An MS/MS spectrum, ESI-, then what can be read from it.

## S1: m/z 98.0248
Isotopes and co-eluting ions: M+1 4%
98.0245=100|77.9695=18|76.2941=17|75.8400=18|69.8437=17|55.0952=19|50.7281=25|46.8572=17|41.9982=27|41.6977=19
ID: The ion is C4H4NO2-. A better scan would help confirm this. Some main peaks are unassigned, so the spectrum may be mixed. RT 9.7 min. Energy setting: 35.

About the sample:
Sample origin: Homo sapiens
MS platform: Thermo Orbitrap Fusion Lumos Tribrid
Preparation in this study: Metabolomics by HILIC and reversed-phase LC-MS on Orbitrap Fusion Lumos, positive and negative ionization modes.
Sample metadata: health: leukemia, short-term responder to CD19 CAR T therapy; material: CAR-T cells; treatment: untreated control; method: HILIC negative mode
Dataset: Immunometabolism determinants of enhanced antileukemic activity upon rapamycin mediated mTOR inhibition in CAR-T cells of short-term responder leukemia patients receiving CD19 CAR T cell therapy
